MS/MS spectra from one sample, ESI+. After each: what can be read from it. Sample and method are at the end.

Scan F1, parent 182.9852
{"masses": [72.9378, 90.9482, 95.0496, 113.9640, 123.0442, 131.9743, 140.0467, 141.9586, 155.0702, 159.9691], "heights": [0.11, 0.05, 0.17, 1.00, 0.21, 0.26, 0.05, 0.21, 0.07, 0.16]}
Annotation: Probably not a sample metabolite as such: iron adduct ion, FeC5H7N2O2+. It comes off at 2.6 min.

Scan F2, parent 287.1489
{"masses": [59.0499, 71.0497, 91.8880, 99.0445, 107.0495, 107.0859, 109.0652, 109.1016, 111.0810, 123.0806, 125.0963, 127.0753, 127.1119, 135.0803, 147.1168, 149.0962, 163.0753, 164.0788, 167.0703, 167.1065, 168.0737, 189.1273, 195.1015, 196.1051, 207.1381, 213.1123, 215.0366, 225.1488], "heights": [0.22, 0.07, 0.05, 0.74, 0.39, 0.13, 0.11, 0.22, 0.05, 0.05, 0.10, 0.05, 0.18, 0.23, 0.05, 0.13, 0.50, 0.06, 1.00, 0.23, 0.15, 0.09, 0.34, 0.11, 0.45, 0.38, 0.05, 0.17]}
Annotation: C14H23O6+; most likely C14H22O6 as [M+H]+. No structure assigned. It comes off at 2.6 min.
Peak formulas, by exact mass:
  225.1488 = C13H21O3+ (CH2O3 lost)
  213.1123 = C11H17O4+ (C3H6O2 lost)
  207.1381 = C13H19O2+ (CH4O4 lost)
  195.1015 = C11H15O3+ (C3H8O3 lost)
  189.1273 = C13H17O+ (CH6O5 lost)
  167.1065 = C10H15O2+
  167.0703 = C9H11O3+
  149.0962 = C10H13O+
  147.1168 = C11H15+
  135.0803 = C9H11O+
  127.1119 = C8H15O+
  127.0753 = C7H11O2+
  125.0963 = C8H13O+
  123.0806 = C8H11O+
  111.0810 = C7H11O+
  109.1016 = C8H13+
  109.0652 = C7H9O+
  107.0859 = C8H11+
  107.0495 = C7H7O+
  99.0445 = C5H7O2+
  71.0497 = C4H7O+
  59.0499 = C3H7O+

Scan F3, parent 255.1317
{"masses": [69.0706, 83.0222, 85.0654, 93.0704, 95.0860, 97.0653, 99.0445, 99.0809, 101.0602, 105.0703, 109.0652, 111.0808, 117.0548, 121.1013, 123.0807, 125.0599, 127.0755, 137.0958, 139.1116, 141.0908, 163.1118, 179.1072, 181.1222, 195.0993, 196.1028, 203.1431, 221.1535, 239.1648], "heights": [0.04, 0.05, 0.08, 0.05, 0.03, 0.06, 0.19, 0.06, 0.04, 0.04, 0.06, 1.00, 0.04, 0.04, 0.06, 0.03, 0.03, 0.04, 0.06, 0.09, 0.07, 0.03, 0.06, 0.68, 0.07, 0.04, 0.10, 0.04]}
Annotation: Low-mass fragments fit 111.0808 C7H11O+, 99.0809 C6H11O+, 99.0445 C5H7O2+, 97.0653 C6H9O+, 85.0654 C5H9O+. It comes off at 2.6 min.

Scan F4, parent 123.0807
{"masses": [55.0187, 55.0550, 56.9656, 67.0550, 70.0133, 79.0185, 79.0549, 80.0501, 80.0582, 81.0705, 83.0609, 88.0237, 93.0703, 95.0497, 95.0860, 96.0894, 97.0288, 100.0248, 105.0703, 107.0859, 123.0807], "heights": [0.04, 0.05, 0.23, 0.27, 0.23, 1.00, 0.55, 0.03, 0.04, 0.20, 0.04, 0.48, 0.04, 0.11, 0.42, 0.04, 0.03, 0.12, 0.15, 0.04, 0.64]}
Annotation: C8H11O+; most likely C8H10O as [M+H]+. No structure assigned. It comes off at 2.4 min.
Peak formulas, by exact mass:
  123.0807 = precursor
  105.0703 = C8H9+ (H2O lost)
  95.0860 = C7H11+ (CO lost)
  95.0497 = C6H7O+ (C2H4 lost)
  81.0705 = C6H9+ (C2H2O lost)
  79.0549 = C6H7+ (C2H4O lost)
  79.0185 = C5H3O+ (C3H8 lost)
  67.0550 = C5H7+ (C3H4O lost)
  55.0550 = C4H7+ (C4H4O lost)

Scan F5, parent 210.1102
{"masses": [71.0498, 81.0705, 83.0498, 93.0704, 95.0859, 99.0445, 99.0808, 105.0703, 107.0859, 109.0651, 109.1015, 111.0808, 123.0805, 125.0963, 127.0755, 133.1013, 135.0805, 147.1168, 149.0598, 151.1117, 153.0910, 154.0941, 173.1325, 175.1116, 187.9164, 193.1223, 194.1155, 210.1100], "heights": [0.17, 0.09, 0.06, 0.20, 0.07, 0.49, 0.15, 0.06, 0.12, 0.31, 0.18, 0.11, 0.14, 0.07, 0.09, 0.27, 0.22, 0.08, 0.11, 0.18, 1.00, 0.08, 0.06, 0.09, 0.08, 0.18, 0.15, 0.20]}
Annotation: Ion formula probably C9H17NNaO3+. This ion alone may not settle the call. It comes off at 2.5 min.
Peak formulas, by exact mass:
  210.1100 = precursor
  153.0910 = C9H13O2+ (H4NNaO lost)
  135.0805 = C9H11O+ (H6NNaO2 lost)
  127.0755 = C7H11O2+ (C2H6NNaO lost)
  125.0963 = C8H13O+ (CH4NNaO2 lost)
  123.0805 = C8H11O+ (CH6NNaO2 lost)
  111.0808 = C7H11O+ (C2H6NNaO2 lost)
  109.1015 = C8H13+
  109.0651 = C7H9O+
  107.0859 = C8H11+
  105.0703 = C8H9+
  99.0808 = C6H11O+
  99.0445 = C5H7O2+
  95.0859 = C7H11+
  93.0704 = C7H9+
  83.0498 = C5H7O+
  81.0705 = C6H9+
  71.0498 = C4H7O+

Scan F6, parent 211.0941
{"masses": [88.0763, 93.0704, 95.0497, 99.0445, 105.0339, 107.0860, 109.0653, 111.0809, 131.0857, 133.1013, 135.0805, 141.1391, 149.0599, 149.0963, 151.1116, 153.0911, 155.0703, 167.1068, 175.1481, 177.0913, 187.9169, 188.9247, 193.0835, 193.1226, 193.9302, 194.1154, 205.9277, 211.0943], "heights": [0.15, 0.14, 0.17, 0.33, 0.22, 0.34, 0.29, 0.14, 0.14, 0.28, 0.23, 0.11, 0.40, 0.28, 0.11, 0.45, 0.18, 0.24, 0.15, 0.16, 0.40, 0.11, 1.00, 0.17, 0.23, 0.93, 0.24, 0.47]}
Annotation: C9H16NaO4+; most likely C9H16O4 as [M+Na]+. No structure assigned. It comes off at 2.5 min.

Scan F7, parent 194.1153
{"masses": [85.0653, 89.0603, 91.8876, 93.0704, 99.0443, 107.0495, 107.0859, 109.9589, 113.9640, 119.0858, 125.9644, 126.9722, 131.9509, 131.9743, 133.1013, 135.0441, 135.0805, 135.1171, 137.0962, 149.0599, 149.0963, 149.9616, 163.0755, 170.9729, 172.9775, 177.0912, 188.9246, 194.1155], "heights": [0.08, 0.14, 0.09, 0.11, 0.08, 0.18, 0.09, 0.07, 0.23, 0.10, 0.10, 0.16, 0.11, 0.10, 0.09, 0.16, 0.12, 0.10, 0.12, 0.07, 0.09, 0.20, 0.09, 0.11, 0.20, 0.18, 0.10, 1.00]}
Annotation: Low-mass fragments fit 99.0443 C5H7O2+, 89.0603 C4H9O2+, 85.0653 C5H9O+. It comes off at 2.6 min.

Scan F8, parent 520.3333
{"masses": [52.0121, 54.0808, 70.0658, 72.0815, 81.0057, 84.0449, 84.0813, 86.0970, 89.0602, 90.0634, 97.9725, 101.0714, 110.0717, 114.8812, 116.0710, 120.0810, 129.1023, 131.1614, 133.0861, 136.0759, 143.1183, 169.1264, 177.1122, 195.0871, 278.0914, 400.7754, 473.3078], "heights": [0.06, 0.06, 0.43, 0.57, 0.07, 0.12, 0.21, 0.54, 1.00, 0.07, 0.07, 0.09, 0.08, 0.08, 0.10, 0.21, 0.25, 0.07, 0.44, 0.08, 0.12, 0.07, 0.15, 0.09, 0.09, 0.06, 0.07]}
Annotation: Ion formula probably C22H50NO12+. Likely class: Organooxygen compounds. It comes off at 2.7 min.
Peak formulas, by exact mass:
  195.0871 = C7H15O6+
  177.1122 = C8H17O4+
  133.0861 = C6H13O3+
  89.0602 = C4H9O2+

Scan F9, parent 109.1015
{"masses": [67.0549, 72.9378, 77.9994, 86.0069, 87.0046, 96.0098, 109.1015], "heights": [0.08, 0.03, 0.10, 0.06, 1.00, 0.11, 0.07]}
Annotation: Composition C8H13+; not identified further. A better scan would help confirm this. Much of the strong signal is not assigned to this ion. It comes off at 2.6 min.

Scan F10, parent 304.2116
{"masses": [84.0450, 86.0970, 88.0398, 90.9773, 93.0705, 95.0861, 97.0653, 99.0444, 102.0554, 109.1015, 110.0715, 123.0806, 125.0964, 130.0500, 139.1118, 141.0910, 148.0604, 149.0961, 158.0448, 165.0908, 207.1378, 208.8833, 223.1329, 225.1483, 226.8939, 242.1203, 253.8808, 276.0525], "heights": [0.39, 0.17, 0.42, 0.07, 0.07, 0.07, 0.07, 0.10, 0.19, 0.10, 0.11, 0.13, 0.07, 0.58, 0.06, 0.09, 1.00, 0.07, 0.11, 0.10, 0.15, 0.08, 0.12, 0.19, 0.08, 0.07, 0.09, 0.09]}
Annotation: Ion formula probably C15H30NO5+. It comes off at 2.6 min.
Peak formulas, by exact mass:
  225.1483 = C13H21O3+ (C2H9NO2 lost)
  223.1329 = C13H19O3+ (C2H11NO2 lost)
  207.1378 = C13H19O2+ (C2H11NO3 lost)
  165.0908 = C10H13O2+
  158.0448 = C6H8NO4+
  149.0961 = C10H13O+
  148.0604 = C5H10NO4+
  141.0910 = C8H13O2+
  139.1118 = C9H15O+
  130.0500 = C5H8NO3+
  125.0964 = C8H13O+
  123.0806 = C8H11O+
  109.1015 = C8H13+
  102.0554 = C4H8NO2+
  99.0444 = C5H7O2+
  97.0653 = C6H9O+
  95.0861 = C7H11+
  93.0705 = C7H9+
  88.0398 = C3H6NO2+
  86.0970 = C5H12N+
  84.0450 = C4H6NO+

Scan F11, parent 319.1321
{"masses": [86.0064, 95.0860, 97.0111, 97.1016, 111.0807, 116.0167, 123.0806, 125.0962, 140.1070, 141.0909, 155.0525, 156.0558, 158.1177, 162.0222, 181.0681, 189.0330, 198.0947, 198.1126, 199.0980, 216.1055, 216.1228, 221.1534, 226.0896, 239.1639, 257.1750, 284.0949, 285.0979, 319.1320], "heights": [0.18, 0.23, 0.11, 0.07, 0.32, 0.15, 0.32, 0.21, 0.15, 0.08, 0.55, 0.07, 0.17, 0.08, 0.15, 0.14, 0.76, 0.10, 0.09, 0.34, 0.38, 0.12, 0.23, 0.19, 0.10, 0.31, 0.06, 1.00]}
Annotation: Ion formula probably C13H23N2O5S+. It comes off at 2.6 min.
Peak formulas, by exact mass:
  319.1320 = precursor
  284.0949 = C13H18NO4S+ (H2O + NH3 lost)
  226.0896 = C11H16NO2S+ (C2H7NO3 lost)
  216.1228 = C10H18NO4+
  216.1055 = C10H18NO2S+
  198.1126 = C10H16NO3+
  198.0947 = C10H16NOS+
  189.0330 = C6H9N2O3S+
  181.0681 = C10H13OS+
  162.0222 = C5H8NO3S+
  158.1177 = C8H16NO2+
  155.0525 = C8H11OS+
  141.0909 = C8H13O2+
  140.1070 = C8H14NO+
  125.0962 = C8H13O+
  123.0806 = C8H11O+
  116.0167 = C4H6NOS+
  111.0807 = C7H11O+
  97.1016 = C7H13+
  97.0111 = C5H5S+
  95.0860 = C7H11+
  86.0064 = C3H4NS+
Possible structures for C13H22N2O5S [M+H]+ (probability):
  O=C(O)CCCCCCC1NC(C(=O)NCC(=O)O)CS1 (in silico) (12%)
  other (88%)

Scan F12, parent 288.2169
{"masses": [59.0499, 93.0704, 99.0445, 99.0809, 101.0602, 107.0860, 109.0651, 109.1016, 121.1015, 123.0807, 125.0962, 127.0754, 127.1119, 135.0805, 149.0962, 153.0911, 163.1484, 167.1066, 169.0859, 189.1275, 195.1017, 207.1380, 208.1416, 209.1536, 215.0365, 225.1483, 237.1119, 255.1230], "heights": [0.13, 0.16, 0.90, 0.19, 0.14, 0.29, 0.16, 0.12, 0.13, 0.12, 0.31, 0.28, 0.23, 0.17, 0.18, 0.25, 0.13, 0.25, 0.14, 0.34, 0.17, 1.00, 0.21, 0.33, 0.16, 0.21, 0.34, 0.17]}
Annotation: C15H30NO4+; most likely C15H26O4 as [M+NH4]+. No structure assigned. It comes off at 2.6 min.
Peak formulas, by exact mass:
  225.1483 = C13H21O3+ (C2H9NO lost)
  209.1536 = C13H21O2+ (C2H9NO2 lost)
  207.1380 = C13H19O2+ (C2H11NO2 lost)
  189.1275 = C13H17O+ (C2H13NO3 lost)
  163.1484 = C12H19+
  153.0911 = C9H13O2+
  149.0962 = C10H13O+
  135.0805 = C9H11O+
  127.1119 = C8H15O+
  127.0754 = C7H11O2+
  125.0962 = C8H13O+
  123.0807 = C8H11O+
  121.1015 = C9H13+
  109.1016 = C8H13+
  109.0651 = C7H9O+
  107.0860 = C8H11+
  101.0602 = C5H9O2+
  99.0809 = C6H11O+
  99.0445 = C5H7O2+
  93.0704 = C7H9+
  59.0499 = C3H7O+

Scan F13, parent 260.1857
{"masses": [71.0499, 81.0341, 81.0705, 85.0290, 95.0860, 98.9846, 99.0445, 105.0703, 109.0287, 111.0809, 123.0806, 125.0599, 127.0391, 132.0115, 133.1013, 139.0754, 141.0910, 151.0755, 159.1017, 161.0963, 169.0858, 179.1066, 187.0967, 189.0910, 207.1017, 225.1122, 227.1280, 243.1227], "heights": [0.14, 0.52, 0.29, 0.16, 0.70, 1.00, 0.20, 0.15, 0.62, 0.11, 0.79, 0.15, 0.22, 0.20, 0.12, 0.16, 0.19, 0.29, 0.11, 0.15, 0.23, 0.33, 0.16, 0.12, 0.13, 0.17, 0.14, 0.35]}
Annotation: C13H26NO4+; most likely C13H22O4 as [M+NH4]+. No structure assigned. It comes off at 2.4 min.
Peak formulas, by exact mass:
  187.0967 = C9H15O4+ (C4H11N lost)
  179.1066 = C11H15O2+ (C2H11NO2 lost)
  161.0963 = C11H13O+ (C2H13NO3 lost)
  159.1017 = C8H15O3+
  141.0910 = C8H13O2+
  139.0754 = C8H11O2+
  133.1013 = C10H13+
  127.0391 = C6H7O3+
  125.0599 = C7H9O2+
  123.0806 = C8H11O+
  111.0809 = C7H11O+
  109.0287 = C6H5O2+
  105.0703 = C8H9+
  99.0445 = C5H7O2+
  95.0860 = C7H11+
  85.0290 = C4H5O2+
  81.0705 = C6H9+
  81.0341 = C5H5O+
  71.0499 = C4H7O+

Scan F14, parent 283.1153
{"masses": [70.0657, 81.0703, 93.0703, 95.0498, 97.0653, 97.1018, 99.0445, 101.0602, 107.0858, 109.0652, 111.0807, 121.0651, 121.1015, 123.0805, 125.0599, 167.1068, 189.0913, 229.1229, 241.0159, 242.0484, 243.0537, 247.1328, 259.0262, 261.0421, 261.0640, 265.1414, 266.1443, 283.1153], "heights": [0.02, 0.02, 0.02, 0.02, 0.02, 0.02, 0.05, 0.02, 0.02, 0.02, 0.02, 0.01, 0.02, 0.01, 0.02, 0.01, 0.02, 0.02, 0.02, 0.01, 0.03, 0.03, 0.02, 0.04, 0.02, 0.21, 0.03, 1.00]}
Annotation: Ion formula probably C12H20NaO6+. This ion alone may not settle the call. It comes off at 2.4 min.

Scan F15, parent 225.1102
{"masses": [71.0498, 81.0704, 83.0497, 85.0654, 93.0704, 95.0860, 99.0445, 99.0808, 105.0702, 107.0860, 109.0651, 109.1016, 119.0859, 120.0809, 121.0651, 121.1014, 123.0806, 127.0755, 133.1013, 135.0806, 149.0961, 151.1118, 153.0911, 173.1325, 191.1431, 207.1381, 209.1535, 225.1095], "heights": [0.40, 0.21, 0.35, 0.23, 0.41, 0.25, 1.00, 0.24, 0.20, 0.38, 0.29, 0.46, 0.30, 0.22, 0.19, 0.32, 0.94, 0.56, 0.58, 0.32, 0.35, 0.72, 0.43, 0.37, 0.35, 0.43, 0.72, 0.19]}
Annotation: Low-mass fragments fit 151.1118 C10H15O+, 149.0961 C10H13O+, 127.0755 C7H11O2+, 120.0809 C8H10N+, 109.1016 C8H13+, 99.0808 C6H11O+, 99.0445 C5H7O2+, 95.0860 C7H11+, 85.0654 C5H9O+, 83.0497 C5H7O+, 81.0704 C6H9+, 71.0498 C4H7O+. It comes off at 2.5 min.

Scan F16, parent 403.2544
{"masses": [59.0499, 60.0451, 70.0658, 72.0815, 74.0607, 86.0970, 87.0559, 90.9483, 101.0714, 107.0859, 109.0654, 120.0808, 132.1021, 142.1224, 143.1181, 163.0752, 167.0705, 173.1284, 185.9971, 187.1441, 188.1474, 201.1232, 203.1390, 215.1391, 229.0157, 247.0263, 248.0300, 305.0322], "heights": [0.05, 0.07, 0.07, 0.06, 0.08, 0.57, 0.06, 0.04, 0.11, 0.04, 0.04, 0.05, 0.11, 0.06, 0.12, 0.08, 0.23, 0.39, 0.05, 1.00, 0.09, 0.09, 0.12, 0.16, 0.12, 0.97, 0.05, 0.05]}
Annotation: Low-mass fragments fit 173.1284 C8H17N2O2+, 143.1181 C7H15N2O+, 132.1021 C6H14NO2+, 120.0808 C8H10N+, 101.0714 C4H9N2O+, 87.0559 C3H7N2O+, 86.0970 C5H12N+, 74.0607 C3H8NO+, 72.0815 C4H10N+. It comes off at 2.6 min.

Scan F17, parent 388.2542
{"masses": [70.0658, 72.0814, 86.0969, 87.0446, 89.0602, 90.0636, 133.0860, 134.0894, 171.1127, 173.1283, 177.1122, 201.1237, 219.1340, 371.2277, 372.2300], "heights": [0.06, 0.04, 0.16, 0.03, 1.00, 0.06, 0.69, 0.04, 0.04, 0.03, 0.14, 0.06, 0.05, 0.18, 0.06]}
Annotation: Likely Octaethylene glycol, OCCOCCOCCOCCOCCOCCOCCOCCO (C16H34O9, [M+NH4]+). Likely class: Organooxygen compounds. It comes off at 2.4 min.
Peak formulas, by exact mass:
  371.2277 = C16H35O9+ (NH3 lost)
  177.1122 = C8H17O4+
  133.0860 = C6H13O3+
  89.0602 = C4H9O2+
Possible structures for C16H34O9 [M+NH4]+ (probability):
  Octaethylene glycol, OCCOCCOCCOCCOCCOCCOCCOCCO (88%)
  other (12%)

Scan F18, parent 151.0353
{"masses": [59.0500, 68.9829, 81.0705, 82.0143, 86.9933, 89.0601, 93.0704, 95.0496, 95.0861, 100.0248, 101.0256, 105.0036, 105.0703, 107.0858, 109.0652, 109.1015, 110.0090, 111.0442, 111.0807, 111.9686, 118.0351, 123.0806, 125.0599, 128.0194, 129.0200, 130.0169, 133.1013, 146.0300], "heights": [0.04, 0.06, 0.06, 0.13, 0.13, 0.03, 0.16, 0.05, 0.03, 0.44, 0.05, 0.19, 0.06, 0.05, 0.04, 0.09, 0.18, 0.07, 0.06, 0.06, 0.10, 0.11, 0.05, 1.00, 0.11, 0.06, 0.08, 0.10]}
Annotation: Probably not a sample metabolite as such: magnesium adduct ion, MgC5H7N2O2+. It comes off at 2.6 min.

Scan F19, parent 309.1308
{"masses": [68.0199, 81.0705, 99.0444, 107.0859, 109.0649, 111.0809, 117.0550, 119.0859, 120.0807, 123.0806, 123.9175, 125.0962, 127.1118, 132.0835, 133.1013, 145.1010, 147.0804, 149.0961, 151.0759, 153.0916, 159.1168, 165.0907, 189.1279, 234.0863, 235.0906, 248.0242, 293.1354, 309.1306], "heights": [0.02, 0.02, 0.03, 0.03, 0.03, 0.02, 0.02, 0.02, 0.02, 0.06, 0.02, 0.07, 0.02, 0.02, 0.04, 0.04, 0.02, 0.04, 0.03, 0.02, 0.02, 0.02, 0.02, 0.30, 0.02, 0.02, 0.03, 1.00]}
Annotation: Ion formula probably C14H22NaO6+. It comes off at 2.6 min.
Peak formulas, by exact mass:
  309.1306 = precursor
  234.0863 = C11H15NaO4+•
  189.1279 = C13H17O+
  165.0907 = C10H13O2+
  159.1168 = C12H15+
  153.0916 = C9H13O2+
  151.0759 = C9H11O2+
  149.0961 = C10H13O+
  147.0804 = C10H11O+
  145.1010 = C11H13+
  133.1013 = C10H13+
  127.1118 = C8H15O+
  125.0962 = C8H13O+
  123.0806 = C8H11O+
  119.0859 = C9H11+
  117.0550 = C5H9O3+
  111.0809 = C7H11O+
  109.0649 = C7H9O+
  107.0859 = C8H11+
  99.0444 = C5H7O2+
  81.0705 = C6H9+
Possible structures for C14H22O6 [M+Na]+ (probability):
  (6-acetyloxy-3,6-dimethyl-2,7-dioxooctan-3-yl) acetate, CC(=O)OC(C)(CCC(C)(OC(C)=O)C(C)=O)C(C)=O (14%)
  COc1cc(CCCO)cc(OC)c1OC(CO)CO (12%)
  C=C(C)OC1C(C)OC(CCOC(C)=O)C1OC(C)=O (7%)
  other (67%)

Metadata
Source: Homo sapiens
Mass spectrometer: Q Exactive
Study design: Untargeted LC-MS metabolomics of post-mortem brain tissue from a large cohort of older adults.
Material: brain tissue
Data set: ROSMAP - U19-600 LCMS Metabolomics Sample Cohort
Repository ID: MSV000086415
